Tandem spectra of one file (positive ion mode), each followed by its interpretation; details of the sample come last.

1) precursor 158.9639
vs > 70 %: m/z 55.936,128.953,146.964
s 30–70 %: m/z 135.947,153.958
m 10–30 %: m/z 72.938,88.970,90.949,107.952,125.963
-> Reads as inorganic or metal-containing ion. It comes off at 5.8 min.

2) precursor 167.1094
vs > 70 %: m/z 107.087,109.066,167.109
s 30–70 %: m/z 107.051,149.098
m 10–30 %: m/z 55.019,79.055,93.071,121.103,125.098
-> Neutral losses: H2O to 149.098, C2H2O to 125.098, CH2O2 to 121.103, C2H4O2 to 107.087. It comes off at 5.5 min.

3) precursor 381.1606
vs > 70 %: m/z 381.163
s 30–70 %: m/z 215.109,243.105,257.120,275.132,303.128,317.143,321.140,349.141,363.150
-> Reads as calcium adduct ion (CaC13H31N3O5S+). It comes off at 5.9 min.

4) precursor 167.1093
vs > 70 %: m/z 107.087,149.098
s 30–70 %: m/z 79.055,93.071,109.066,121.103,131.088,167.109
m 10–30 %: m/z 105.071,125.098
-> Neutral losses: H2O to 149.098, 2 H2O to 131.088, CH2O2 to 121.103, C2H4O2 to 107.087. It comes off at 5.8 min.

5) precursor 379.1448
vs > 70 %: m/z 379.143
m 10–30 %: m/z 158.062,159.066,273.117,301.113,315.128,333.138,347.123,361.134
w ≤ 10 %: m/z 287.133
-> Neutral losses: H2O to 361.134, CH2O2 to 333.138, CH2O2 + H2O to 315.128. Low-mass fragments fit 159.066 C8H7N4+. It comes off at 5.8 min.

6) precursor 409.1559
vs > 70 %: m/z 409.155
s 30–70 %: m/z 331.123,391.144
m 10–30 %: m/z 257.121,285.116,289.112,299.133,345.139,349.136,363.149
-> Reads as calcium adduct ion (CaC14H31N3O6S+). It comes off at 5.6 min.

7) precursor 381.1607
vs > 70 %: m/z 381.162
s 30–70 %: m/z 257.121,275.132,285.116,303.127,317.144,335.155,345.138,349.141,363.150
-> Reads as calcium adduct ion (CaC15H32NO5Cl+). It comes off at 6.1 min.

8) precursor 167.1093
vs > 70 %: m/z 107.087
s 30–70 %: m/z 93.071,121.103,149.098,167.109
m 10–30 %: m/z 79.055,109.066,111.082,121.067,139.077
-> Neutral losses: H2O to 149.098, C2H4 to 139.077, CH2O2 to 121.103, C2H4O2 to 107.087. It comes off at 5.6 min.

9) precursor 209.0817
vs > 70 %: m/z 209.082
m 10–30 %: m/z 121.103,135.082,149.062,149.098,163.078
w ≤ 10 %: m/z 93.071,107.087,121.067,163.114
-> Neutral losses: C2H2O3 to 135.082. It comes off at 5.6 min.

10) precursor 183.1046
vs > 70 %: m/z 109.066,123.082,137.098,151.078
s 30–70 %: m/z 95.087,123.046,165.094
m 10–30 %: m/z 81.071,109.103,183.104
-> Neutral losses: H2O to 165.094, CH4O to 151.078, CH2O2 to 137.098. It comes off at 5.7 min.

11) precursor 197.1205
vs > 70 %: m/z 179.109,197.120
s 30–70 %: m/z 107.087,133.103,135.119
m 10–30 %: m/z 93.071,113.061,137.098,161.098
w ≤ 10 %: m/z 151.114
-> Neutral losses: H2O to 179.109, 2 H2O to 161.098, C2H4O2 to 137.098. It comes off at 5.8 min.

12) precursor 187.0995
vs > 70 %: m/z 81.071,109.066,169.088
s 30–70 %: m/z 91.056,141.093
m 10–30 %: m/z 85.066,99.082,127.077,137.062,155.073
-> Neutral losses: H2O to 169.088, CH4O to 155.073, CH2O2 to 141.093, C2H4O2 to 127.077. It comes off at 6.0 min.

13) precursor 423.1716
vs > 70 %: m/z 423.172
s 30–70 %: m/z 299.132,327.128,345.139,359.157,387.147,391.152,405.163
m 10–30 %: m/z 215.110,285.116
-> Reads as calcium adduct ion (CaC17H34NO6Cl+). It comes off at 6.0 min.

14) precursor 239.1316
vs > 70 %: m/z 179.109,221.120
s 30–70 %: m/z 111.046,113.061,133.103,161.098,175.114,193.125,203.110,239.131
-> Neutral losses: H2O to 221.120, 2 H2O to 203.110, CH2O2 to 193.125, CH2O2 + H2O to 175.114. It comes off at 6.0 min.

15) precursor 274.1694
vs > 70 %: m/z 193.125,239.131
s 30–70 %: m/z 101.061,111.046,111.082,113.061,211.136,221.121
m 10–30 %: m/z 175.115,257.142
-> Neutral losses: NH3 to 257.142, H2O + NH3 to 239.131. It comes off at 5.8 min.

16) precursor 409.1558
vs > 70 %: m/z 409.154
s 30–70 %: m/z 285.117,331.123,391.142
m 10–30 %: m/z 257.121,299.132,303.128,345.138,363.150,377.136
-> Reads as calcium adduct ion (CaC14H31N3O6S+). It comes off at 6.0 min.

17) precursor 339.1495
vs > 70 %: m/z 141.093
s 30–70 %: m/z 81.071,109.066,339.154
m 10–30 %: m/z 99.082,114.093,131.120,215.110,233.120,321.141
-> Unknown. It comes off at 5.6 min.

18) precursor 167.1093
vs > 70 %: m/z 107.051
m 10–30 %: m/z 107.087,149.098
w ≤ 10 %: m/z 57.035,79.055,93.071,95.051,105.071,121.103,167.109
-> Neutral losses: H2O to 149.098, C2H4O2 to 107.087. It comes off at 6.1 min.

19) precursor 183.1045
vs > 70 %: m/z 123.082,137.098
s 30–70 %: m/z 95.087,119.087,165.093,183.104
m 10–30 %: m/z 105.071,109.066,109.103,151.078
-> Neutral losses: H2O to 165.093, CH2O2 to 137.098, C2H4O2 to 123.082, CH2O2 + H2O to 119.087. It comes off at 5.6 min.

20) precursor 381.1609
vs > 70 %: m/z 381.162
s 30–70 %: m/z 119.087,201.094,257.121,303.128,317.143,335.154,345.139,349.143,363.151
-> Reads as calcium adduct ion (CaC15H32NO5Cl+). It comes off at 5.8 min.

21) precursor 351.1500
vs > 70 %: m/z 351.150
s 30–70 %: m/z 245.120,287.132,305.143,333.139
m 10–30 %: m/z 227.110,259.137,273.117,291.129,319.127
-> Reads as calcium adduct ion (CaC12H29N3O4S+). It comes off at 5.8 min.

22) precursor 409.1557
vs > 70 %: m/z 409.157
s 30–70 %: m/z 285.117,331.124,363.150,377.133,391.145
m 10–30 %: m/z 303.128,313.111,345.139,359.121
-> Reads as calcium adduct ion (CaC14H31N3O6S+). It comes off at 5.5 min.

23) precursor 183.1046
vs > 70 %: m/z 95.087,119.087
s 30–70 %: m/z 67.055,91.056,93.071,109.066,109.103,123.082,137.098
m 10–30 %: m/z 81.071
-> Neutral losses: CH2O2 to 137.098. It comes off at 5.8 min.

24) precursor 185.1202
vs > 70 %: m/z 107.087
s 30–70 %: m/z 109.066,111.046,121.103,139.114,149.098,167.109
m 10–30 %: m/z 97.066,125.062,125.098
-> Neutral losses: H2O to 167.109, 2 H2O to 149.098, CH2O2 to 139.114, C2H4O2 to 125.098. It comes off at 5.5 min.

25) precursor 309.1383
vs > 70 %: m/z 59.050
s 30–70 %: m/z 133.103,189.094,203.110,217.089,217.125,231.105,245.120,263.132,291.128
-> Neutral losses: H2O to 291.128, CH2O2 to 263.132. It comes off at 6.1 min.

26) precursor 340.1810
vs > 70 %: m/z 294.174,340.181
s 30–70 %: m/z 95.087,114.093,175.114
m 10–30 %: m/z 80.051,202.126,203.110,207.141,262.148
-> Reads as calcium adduct ion (CaC16H30NO4+). It comes off at 5.7 min.

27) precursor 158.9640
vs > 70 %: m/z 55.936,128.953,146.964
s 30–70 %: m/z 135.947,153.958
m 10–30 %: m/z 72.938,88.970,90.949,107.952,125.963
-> Reads as inorganic or metal-containing ion. It comes off at 5.6 min.

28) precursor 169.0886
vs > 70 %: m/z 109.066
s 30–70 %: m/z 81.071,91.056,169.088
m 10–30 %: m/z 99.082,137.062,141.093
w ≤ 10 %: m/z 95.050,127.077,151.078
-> Neutral losses: CO to 141.093, CH4O to 137.062, C2H4O2 to 109.066. It comes off at 6.0 min.

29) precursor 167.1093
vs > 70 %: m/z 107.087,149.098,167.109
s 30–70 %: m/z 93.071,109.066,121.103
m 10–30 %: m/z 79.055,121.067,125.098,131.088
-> Neutral losses: H2O to 149.098, 2 H2O to 131.088, CH2O2 to 121.103, C2H4O2 to 107.087. It comes off at 5.7 min.

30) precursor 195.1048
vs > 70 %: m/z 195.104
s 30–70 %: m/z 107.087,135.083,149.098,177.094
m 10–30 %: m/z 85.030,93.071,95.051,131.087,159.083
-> Neutral losses: H2O to 177.094, 2 H2O to 159.083, CH2O2 to 149.098, C2H4O2 to 135.083. It comes off at 5.6 min.

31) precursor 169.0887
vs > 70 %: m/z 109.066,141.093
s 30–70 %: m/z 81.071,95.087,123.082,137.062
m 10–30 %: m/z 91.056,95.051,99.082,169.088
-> Neutral losses: CO to 141.093, CH4O to 137.062, CH2O2 to 123.082, C2H4O2 to 109.066. It comes off at 6.1 min.

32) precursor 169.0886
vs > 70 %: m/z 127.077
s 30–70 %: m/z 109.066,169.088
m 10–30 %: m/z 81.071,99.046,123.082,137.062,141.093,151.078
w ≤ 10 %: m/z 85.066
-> Neutral losses: H2O to 151.078, CO to 141.093, C2H2O to 127.077, C2H4O2 to 109.066. It comes off at 5.6 min.

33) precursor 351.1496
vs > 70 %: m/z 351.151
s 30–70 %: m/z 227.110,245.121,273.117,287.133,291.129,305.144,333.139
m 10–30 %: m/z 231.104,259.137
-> Reads as calcium adduct ion (CaC12H29N3O4S+). It comes off at 5.9 min.

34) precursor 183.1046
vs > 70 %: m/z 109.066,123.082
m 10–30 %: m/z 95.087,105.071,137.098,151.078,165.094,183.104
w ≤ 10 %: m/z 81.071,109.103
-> Neutral losses: H2O to 165.094, CH4O to 151.078, CH2O2 to 137.098, C2H4O2 to 123.082. It comes off at 6.0 min.

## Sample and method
Source given for the study: environmental samples
Sample: material: marine dissolved organic matter, PPL extract; method: laboratory 16; extract: PPL solid-phase extraction
Study: DOM LC-MS/MS Interlab Comparison 2020 COMPILED Dataset
Keywords: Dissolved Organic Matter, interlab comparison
